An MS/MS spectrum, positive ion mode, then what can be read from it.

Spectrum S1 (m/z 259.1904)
67.0551:138 [C5H7+]
69.0707:139 [C5H9+]
81.0706:240 [C6H9+]
93.0705:236 [C7H9+]
95.0861:257 [C7H11+]
107.0861:197 [C8H11+]
109.1017:151 [C8H13+]
111.0446:137 [C6H7O2+]
121.0652:447 [C8H9O+]
121.1016:365 [C9H13+]
129.0549:147 [C6H9O3+]
135.1171:114 [C10H15+]
149.0600:999
163.1484:365 [C12H19+ loss of C2H8O4]
165.0551:195
177.1642:183 [C13H21+ loss of CH6O4]
181.1590:135 [C12H21O+ loss of C2H6O3]
187.1486:120 [C14H19+ loss of H8O4]
-> Likely formula C14H26O4 ([M+H]+, ion C14H27O4+). RT = 813 s

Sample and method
Organism or sample type: Mus musculus
Mass spectrometer: Q-Exactive
Study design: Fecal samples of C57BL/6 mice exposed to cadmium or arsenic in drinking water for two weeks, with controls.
Time: 2 weeks exposure
Medium: drinking water
Method: nanoLC Q-Exactive positive DDA
Strain: C57BL/6
Material: feces
Title: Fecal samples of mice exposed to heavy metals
